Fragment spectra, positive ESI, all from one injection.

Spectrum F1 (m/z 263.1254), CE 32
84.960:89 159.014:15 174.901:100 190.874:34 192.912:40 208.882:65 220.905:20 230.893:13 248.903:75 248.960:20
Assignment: Reads as inorganic or metal-containing ion. Confidence 0.80. The spectrum may be mixed. Observed at 11.5 min.

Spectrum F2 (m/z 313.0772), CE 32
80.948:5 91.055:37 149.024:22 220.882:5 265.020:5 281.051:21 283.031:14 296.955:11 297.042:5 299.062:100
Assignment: By mass alone: 91.055 C7H7+. Possible markers: 91.055 (benzyl or tropylium). The spectrum may be mixed. Observed at 11.5 min.

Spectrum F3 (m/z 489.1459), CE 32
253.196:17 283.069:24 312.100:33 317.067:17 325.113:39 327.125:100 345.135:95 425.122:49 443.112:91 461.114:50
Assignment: Neutral losses: C2H4 to 461.114. Observed at 11.6 min.

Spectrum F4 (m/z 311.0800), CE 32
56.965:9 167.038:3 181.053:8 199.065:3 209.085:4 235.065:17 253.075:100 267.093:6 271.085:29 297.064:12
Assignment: Reads as metal adduct ion. Confidence 0.79. Observed at 11.8 min.

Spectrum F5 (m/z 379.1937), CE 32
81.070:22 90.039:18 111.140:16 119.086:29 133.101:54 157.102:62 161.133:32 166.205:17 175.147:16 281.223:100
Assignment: By mass alone: 161.133 C12H17+, 157.102 C12H13+, 133.101 C10H13+. Observed at 11.9 min.

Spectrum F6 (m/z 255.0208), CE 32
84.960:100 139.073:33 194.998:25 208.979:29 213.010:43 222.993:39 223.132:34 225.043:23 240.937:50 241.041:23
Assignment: Likely calcium adduct ion: CaC6H15O6S+. Confidence 0.57. The spectrum may be mixed. Observed at 12.0 min.

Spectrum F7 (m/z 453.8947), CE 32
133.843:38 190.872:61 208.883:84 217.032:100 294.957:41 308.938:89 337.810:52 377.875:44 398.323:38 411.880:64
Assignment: Reads as inorganic or metal-containing ion. Confidence 0.65. Observed at 12.0 min.

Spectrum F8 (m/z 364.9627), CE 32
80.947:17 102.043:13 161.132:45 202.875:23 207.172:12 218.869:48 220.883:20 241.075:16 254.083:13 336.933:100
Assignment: Reads as inorganic or metal-containing ion. Confidence 0.80. Observed at 12.1 min.

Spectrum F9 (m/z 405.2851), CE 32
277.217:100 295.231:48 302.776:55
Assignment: Tentative composition C21H41O7+. Observed at 12.2 min.

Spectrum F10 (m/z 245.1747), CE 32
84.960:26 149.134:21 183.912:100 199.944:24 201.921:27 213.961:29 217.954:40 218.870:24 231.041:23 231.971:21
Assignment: Tentative composition C13H25O4+. Another ion of the same compound would help confirm this. Some main peaks are unassigned, so the spectrum may be mixed. The spectrum may be mixed. Observed at 12.2 min.

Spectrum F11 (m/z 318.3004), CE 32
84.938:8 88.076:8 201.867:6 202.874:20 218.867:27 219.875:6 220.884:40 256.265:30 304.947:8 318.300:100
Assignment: By mass alone: 88.076 C4H10NO+. The spectrum may be mixed. Observed at 12.2 min.

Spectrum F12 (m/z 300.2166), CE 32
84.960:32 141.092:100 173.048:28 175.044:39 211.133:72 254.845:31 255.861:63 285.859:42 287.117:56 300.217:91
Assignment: Ion C16H30NO4+, likely [M+NH4]+ of C16H26O4; structure open. Some main peaks are unassigned, so the spectrum may be mixed. Observed at 12.2 min.

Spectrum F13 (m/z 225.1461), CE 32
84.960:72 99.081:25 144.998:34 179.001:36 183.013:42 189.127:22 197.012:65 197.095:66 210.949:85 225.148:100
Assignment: By mass alone: 99.081 C6H11O+. The spectrum may be mixed. Observed at 12.2 min.

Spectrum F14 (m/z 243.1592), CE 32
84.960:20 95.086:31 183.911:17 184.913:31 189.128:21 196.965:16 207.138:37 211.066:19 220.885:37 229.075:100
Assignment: Tentative composition C13H23O4+. Some main peaks are unassigned, so the spectrum may be mixed. The spectrum may be mixed. Observed at 12.2 min.

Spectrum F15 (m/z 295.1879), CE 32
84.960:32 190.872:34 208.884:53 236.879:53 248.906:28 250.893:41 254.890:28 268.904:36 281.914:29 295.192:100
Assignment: Reads as inorganic or metal-containing ion. Confidence 0.80. The spectrum may be mixed. Observed at 12.3 min.

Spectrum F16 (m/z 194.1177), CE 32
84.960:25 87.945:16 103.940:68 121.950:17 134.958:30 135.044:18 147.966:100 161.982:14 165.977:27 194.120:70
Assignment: No annotation. The spectrum may be mixed. Observed at 12.3 min.

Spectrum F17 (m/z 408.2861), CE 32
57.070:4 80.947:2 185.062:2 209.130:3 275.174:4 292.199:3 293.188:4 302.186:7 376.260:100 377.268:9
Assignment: Tentative composition C22H38N3O4+. Confidence 0.51. Observed at 12.5 min.

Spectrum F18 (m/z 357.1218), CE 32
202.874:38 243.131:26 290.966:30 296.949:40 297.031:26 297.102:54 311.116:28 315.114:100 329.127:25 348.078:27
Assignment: Neutral losses: CO to 329.127, CH2O2 to 311.116, C2H4O2 to 297.102. Observed at 12.5 min.

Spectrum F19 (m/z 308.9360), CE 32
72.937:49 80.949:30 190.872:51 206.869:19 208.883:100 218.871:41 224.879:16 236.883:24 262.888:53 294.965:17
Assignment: Reads as inorganic or metal-containing ion. Confidence 0.80. The spectrum may be mixed. Observed at 12.5 min.

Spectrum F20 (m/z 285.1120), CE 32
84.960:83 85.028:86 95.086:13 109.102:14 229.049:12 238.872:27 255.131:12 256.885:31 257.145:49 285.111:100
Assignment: Assigned ions: 229.049 C13H9O4+, 95.086 C7H11+, 85.028 C4H5O2+. Tentative composition C17H17O4+. The spectrum may be mixed. Observed at 12.6 min.

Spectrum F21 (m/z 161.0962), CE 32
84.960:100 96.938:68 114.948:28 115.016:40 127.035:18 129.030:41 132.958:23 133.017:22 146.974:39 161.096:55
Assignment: Tentative composition C11H13O+. May be an in-source fragment. Some main peaks are unassigned, so the spectrum may be mixed. The spectrum may be mixed. Observed at 12.7 min.

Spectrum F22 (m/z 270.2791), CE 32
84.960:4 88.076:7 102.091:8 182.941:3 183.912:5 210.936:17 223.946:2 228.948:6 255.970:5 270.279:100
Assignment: By mass alone: 102.091 C5H12NO+, 88.076 C4H10NO+. The spectrum may be mixed. Observed at 12.7 min.

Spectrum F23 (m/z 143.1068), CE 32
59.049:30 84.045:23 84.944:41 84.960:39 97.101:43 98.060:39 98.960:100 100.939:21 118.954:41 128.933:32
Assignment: Tentative composition C8H15O2+. This spectrum alone may not be enough to confirm it. Observed at 12.8 min.

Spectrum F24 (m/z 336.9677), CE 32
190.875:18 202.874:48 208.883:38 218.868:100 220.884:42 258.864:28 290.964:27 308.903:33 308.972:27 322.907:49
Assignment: Reads as inorganic or metal-containing ion. Confidence 0.80. The spectrum may be mixed. Observed at 12.9 min.

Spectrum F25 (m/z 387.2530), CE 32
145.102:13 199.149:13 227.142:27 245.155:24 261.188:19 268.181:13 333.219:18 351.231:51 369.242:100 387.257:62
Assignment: Neutral losses: H2O to 369.242. By mass alone: 145.102 C11H13+. Observed at 12.9 min.

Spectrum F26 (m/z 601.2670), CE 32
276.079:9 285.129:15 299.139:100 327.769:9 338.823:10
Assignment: Not annotated. Observed at 12.9 min.

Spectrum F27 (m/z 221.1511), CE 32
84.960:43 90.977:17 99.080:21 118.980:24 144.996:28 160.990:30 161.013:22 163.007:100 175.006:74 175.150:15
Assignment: By mass alone: 99.080 C6H11O+. The spectrum may be mixed. Observed at 12.9 min.

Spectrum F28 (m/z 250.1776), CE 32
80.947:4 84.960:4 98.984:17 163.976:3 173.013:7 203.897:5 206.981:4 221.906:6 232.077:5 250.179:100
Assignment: Composition C13H25NNaO2+; not identified further. Another ion of the same compound would help confirm this. Observed at 12.9 min.

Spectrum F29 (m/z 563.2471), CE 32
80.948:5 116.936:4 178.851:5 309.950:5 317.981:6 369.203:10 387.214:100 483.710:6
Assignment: Tentative composition C27H40NaO11+. Confidence 0.55. Observed at 13.0 min.

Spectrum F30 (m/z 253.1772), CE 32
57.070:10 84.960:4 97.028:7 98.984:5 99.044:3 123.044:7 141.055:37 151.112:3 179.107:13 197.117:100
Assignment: By mass alone: 57.070 C4H9+. The spectrum may be mixed. Observed at 13.1 min.

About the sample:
Source: Homo sapiens
Instrument: Thermo Q Exactive HF-X Orbitrap
Preparation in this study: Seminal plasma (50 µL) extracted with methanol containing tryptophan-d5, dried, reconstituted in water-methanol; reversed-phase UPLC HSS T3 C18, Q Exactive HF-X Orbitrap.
Run type: standard
Material: NIST SRM 1950 blood plasma
Sample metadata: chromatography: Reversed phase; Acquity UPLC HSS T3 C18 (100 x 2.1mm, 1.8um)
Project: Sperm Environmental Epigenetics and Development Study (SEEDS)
